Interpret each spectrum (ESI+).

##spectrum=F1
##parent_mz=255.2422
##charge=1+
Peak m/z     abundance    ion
57.0699      128          C4H9+
81.0697      52           C6H9+
83.0854      53           C6H11+
95.0854      64           C7H11+
100.0756     31
109.1010     83           C8H13+
121.1009     28
123.1164     38
130.1588     1000         C8H20N+
135.1166     35
149.1322     42
156.1380     154          C9H18NO+ (loss of C6H13N)
157.1010     32
159.1167     26
171.1163     31
181.1220     28
185.1324     35
195.1165     35
195.1740     59           C13H23O+ (loss of C2H8N2)
199.1112     27
205.1945     64
209.1325     35
213.1632     29
227.1787     69
237.1269     57
237.1629     80
237.1844     26
255.2421     321          C15H31N2O+ (precursor)
//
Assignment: Likely formula C15H30N2O ([M+H]+, ion C15H31N2O+). (p = 0.76). Elutes at 19.1 min.

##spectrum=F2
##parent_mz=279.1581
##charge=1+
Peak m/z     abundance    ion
57.0699      274          C4H9+
69.0697      46           C5H9+
81.0698      51           C6H9+
83.0854      41           C6H11+
95.0853      90           C7H11+
107.0854     58           C8H11+
109.1008     89           C8H13+
121.1009     60           C9H13+
123.1167     82           C9H15+
135.1167     62           C10H15+
147.1166     46           C11H15+
149.0230     1000         C8H5O3+
149.1321     41           C11H17+
163.1477     45           C12H19+
167.0852     58           C13H11+
195.0802     73           C14H11O+ (loss of C2H12O3)
201.1634     61           C15H21+ (loss of CH2O4)
205.1218     59           C13H17O2+ (loss of C3H6O2)
219.1736     61
223.0748     306
233.0591     71
233.1898     64
247.1678     141
251.0690     64
261.1273     46
261.1635     48
261.1837     143
279.1566     118          C16H23O4+ (precursor)
//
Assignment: Likely formula C16H22O4 ([M+H]+, ion C16H23O4+). Class: Benzene and substituted derivatives. (p = 1.00). Elutes at 19.1 min.
Chance of each structure for C16H22O4 [M+H]+: Dibutyl phthalate, CCCCOC(=O)c1ccccc1C(=O)OCCCC, p=0.30; Diisobutyl phthalate, CC(C)COC(=O)c1ccccc1C(=O)OCC(C)C, p=0.06; MEHP, CCCCC(CC)COC(=O)c1ccccc1C(=O)O, p=0.04; not listed, p=0.60

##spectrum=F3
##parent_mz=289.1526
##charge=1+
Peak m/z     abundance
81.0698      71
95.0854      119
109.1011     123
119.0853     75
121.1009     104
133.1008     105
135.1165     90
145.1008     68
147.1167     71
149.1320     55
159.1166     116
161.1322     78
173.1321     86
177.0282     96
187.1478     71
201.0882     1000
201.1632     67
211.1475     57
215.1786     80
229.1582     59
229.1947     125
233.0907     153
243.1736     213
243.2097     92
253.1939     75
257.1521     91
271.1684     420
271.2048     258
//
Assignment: Losses from the precursor: C4H8 to 233.0907. Small ions: 173.1321 C13H17+, 161.1322 C12H17+, 159.1166 C12H15+, 149.1320 C11H17+, 147.1167 C11H15+, 145.1008 C11H13+, 135.1165 C10H15+, 133.1008 C10H13+, 121.1009 C9H13+, 119.0853 C9H11+, 109.1011 C8H13+, 95.0854 C7H11+, 81.0698 C6H9+. Elutes at 19.1 min.

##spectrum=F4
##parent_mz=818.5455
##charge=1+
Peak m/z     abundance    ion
57.0336      28
59.0492      876          C3H7O+
103.0752     185          C5H11O2+
115.0752     25
117.0907     116          C6H13O2+
131.0700     1000         C6H11O3+
175.1325     32
189.1116     25
//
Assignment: Ion formula probably C39H80NO16+. (p = 0.58). Elutes at 19.1 min.

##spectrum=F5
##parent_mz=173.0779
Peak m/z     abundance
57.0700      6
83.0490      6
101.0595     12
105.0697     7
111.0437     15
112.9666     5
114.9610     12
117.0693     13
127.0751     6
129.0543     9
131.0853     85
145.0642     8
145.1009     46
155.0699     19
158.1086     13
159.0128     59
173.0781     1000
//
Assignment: Ion formula probably C6H14NaO4+. This ion alone may not settle the call. Elutes at 19.0 min.

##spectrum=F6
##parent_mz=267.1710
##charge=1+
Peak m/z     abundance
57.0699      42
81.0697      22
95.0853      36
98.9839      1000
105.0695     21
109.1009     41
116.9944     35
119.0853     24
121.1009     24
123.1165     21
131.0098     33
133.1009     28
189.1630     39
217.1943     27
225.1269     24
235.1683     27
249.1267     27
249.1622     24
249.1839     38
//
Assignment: Candidate ion formulas, none certain: C12H28O4P+ (67% of fragment height); C14H28KO2+ (71% of fragment height). The first would be C12H27O4P as [M+H]+. Under C12H28O4P+: assigned ions: 109.1009 C8H13+, 98.9839 H4O4P+, 57.0699 C4H9+. Elutes at 19.0 min.

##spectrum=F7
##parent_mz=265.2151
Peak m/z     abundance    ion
57.0699      265          C4H9+
81.0696      212          C6H9+
95.0854      595          C7H11+
105.0695     214          C8H9+
107.0852     279          C8H11+
109.1009     360          C8H13+
121.1010     317          C9H13+
123.1162     213          C9H15+
125.0959     289          C8H13O+
129.0696     321          C10H9+
133.1010     240          C10H13+
135.1163     211          C10H15+
147.1163     396          C11H15+
159.1163     642
173.0593     643
173.1322     442
187.1474     288          C14H19+ (loss of C3H10O2)
189.1633     405          C14H21+ (loss of C3H8O2)
201.1630     249          C15H21+ (loss of C2H8O2)
205.1221     357
205.1582     309          C14H21O+ (loss of C3H8O)
219.1736     457          C15H23O+ (loss of C2H6O)
229.1944     620          C17H25+ (loss of 2 H2O)
247.1113     328
247.1469     254
247.1683     1000
247.2046     332          C17H27O+ (loss of H2O)
265.2134     430          C17H29O2+ (precursor)
//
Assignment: Likely formula C17H28O2 ([M+H]+, ion C17H29O2+). (p = 0.82). Elutes at 19.0 min.

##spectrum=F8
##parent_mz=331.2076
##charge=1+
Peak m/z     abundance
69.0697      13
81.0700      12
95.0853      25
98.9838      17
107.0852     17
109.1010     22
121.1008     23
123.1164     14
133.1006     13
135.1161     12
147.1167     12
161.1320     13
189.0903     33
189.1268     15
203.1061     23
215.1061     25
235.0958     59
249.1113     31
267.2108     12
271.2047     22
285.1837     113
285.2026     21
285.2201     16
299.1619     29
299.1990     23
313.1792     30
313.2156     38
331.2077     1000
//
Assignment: Losses from the precursor: CH2O2 to 285.2026. Small ions: 161.1320 C12H17+, 147.1167 C11H15+, 135.1161 C10H15+, 133.1006 C10H13+, 123.1164 C9H15+, 121.1008 C9H13+, 109.1010 C8H13+, 107.0852 C8H11+, 95.0853 C7H11+, 81.0700 C6H9+, 69.0697 C5H9+. Elutes at 19.2 min.

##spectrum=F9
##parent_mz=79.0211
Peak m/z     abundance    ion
61.0106      184          C2H5S+ (loss of H2O)
62.0185      44
62.9899      16
63.9977      542
79.0210      1000         C2H7OS+ (precursor)
//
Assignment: Dimethyl sulfoxide, C[S+](C)[O-]; C2H6OS, [M+H]+. No standard was run. (p = 0.90). Elutes at 19.0 min.
Chance of each structure for C2H6OS [M+H]+: Dimethyl sulfoxide, C[S+](C)[O-], p=0.90; not listed, p=0.10

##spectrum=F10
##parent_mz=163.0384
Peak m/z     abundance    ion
69.0699      11
79.0540      11
81.0698      29
91.0541      11
93.0698      30
95.0855      18
98.9841      28
102.9480     11
105.0333     524          C7H5O+ (loss of C2H2O2)
107.0853     65
116.9637     30
116.9715     28
118.9428     16
121.0646     22
121.1009     54
130.9792     38
130.9874     14
133.0281     52           C8H5O2+ (loss of CH2O)
134.9740     16
135.0436     37           C8H7O2+ (loss of CO)
135.0802     14
135.1165     23
145.1009     13
148.9897     11
163.0386     1000         C9H7O3+ (precursor)
//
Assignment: Ion formula probably C9H7O3+. (p = 0.78). Elutes at 19.0 min.

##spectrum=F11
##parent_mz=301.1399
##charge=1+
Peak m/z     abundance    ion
81.0698      63           C6H9+
95.0853      94           C7H11+
109.1009     74           C8H13+
119.0852     54           C9H11+
121.1011     63           C9H13+
131.0851     52           C10H11+
133.1009     55           C10H13+
145.1008     63           C11H13+
147.1164     65           C11H15+
159.1163     96           C12H15+
171.1161     61           C13H15+
173.0957     51           C12H13O+
173.1320     56           C13H17+
185.1317     59           C14H17+
199.1476     55           C15H19+
227.1420     48           C16H19O+ (loss of H3NaO3)
227.1789     67
241.1572     59
241.1940     73
245.0778     82           C12H14NaO4+ (loss of C4H8)
245.1529     49
255.1738     100
255.2103     113
269.1525     119
283.1682     214
283.2048     118
287.1636     151
301.1401     1000         C16H22NaO4+ (precursor)
//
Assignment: Likely formula C16H22O4 ([M+Na]+, ion C16H22NaO4+). This scan alone may not settle the call. (p = 0.77). Elutes at 19.1 min.
Chance of each structure for C16H22O4 [M+Na]+: Dibutyl phthalate, CCCCOC(=O)c1ccccc1C(=O)OCCCC, p=0.31; Di-tert-butyl phthalate, CC(C)(C)OC(=O)c1ccccc1C(=O)OC(C)(C)C, p=0.06; Diisobutyl phthalate, CC(C)COC(=O)c1ccccc1C(=O)OCC(C)C, p=0.06; not listed, p=0.57

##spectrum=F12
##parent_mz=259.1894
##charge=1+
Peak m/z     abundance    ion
57.0699      383          C4H9+
95.0851      107          C7H11+
101.0595     405          C5H9O2+
109.1009     120          C8H13+
111.0438     482          C6H7O2+
121.1006     94           C9H13+
129.0543     1000         C6H9O3+
133.1007     102          C10H13+
143.0699     220          C7H11O3+
145.1007     102          C11H13+
147.0648     863          C6H11O4+
157.1005     121          C12H13+
159.1166     145          C12H15+
161.0804     148          C7H13O4+ (loss of C7H14)
171.1165     135          C13H15+ (loss of CH12O4)
173.1318     101          C13H17+ (loss of CH10O4)
185.1168     146          C10H17O3+ (loss of C4H10O)
185.1320     143
189.1270     167          C13H17O+ (loss of CH10O3)
199.1477     302
201.1629     96
203.1063     138
213.1634     324
215.0399     252
231.1743     126
241.1582     743
241.1946     222
245.0502     147
//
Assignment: Likely formula C14H26O4 ([M+H]+, ion C14H27O4+). (p = 0.87). Elutes at 19.1 min.
Chance of each structure for C14H26O4 [M+H]+: Diisobutyl adipate, CC(C)COC(=O)CCCCC(=O)OCC(C)C, p=0.27; dibutyladipate, CCCCOC(=O)CCCCC(=O)OCCCC, p=0.13; not listed, p=0.60

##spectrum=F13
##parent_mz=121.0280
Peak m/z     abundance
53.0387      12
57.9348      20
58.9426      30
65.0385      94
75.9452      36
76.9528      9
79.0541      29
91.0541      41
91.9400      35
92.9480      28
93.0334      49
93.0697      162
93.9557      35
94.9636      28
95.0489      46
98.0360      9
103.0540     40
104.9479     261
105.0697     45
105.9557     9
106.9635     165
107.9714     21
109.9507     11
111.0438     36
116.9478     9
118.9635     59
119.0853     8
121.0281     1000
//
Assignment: Ion formula probably C7H5O2+. Elutes at 19.1 min.

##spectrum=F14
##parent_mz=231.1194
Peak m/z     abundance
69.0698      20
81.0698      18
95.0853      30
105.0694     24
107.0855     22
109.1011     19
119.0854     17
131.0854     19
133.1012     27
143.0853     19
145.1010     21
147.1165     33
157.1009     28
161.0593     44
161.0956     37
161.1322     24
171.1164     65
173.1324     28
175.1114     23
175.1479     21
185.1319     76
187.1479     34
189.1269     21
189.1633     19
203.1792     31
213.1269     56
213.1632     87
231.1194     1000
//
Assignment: Small ions: 173.1324 C13H17+, 171.1164 C13H15+, 157.1009 C12H13+, 147.1165 C11H15+, 145.1010 C11H13+, 143.0853 C11H11+, 133.1012 C10H13+, 131.0854 C10H11+, 119.0854 C9H11+, 107.0855 C8H11+, 105.0694 C8H9+, 95.0853 C7H11+, 81.0698 C6H9+, 69.0698 C5H9+. Elutes at 19.1 min.

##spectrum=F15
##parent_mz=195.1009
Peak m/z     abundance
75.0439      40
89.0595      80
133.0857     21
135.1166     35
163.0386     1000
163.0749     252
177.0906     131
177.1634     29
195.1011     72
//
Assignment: Likely formula C11H14O3 ([M+H]+, ion C11H15O3+). Some main peaks are unassigned, so the spectrum may be mixed. Elutes at 19.1 min.

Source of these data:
MS platform: Q Exactive HF
Method: LC-HRMS Q Exactive HF, positive mode
Extract: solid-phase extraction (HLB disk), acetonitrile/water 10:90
Setting: river, Luxembourg monitoring
Material: river surface water
Data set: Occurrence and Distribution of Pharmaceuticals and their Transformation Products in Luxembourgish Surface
